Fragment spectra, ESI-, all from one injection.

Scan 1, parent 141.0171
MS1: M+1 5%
59.0139|100(C2H3O2- loss of C2H3NaO2)
Call: Best ion formula, uncertain: C4H6NaO4-. This ion alone may not settle the call. It comes off at 1188 s. CE 77.

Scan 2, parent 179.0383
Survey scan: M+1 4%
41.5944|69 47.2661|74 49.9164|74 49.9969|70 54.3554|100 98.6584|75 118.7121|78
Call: The ion is C6H11O4S-. A better scan would help confirm this. Some main peaks are unassigned, so the spectrum may be mixed. It comes off at 1188 s. CE 77.

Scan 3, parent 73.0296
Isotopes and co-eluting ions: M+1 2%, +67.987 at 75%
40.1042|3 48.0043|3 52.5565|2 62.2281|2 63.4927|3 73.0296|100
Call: The ion is C3H5O2-. A better scan would help confirm this. It comes off at 1188 s. CE 77.

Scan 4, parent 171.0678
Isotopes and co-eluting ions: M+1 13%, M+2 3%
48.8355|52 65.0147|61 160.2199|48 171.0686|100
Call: The ion is C9H7N4-. A better scan would help confirm this. It comes off at 1188 s. CE 77.

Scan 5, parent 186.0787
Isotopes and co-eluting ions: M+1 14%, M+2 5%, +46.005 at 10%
61.0331|21 121.0522|100(C5H5N4- loss of C4H3N) 124.9678|24 144.0574|29(C8H6N3- loss of CH2N2) 159.0685|29(C8H7N4- loss of HCN) 186.0790|50(precursor)
Call: Ion C9H8N5-, likely [M-H]- of C9H9N5; structure open. It comes off at 1188 s. CE 77.

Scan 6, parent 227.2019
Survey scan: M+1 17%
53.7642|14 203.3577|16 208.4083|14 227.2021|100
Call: The ion is C14H27O2-. A better scan would help confirm this. It comes off at 1188 s. CE 77.

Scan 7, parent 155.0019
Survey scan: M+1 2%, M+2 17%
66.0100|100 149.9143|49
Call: Best ion formula, uncertain: C3H7O5S-. A better scan would help confirm this. It comes off at 1189 s. CE 77.

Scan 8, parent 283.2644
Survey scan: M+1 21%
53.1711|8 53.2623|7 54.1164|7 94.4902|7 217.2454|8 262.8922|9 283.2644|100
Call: The ion is C18H35O2-. A better scan would help confirm this. It comes off at 1189 s. CE 77.

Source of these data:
Organism: Escherichia coli
Instrument: Thermo Orbitrap Exploris 240
Strain: clinical isolate
Material: bacterial cell pellet
Dose: 4x MIC
Time: 0 h
Data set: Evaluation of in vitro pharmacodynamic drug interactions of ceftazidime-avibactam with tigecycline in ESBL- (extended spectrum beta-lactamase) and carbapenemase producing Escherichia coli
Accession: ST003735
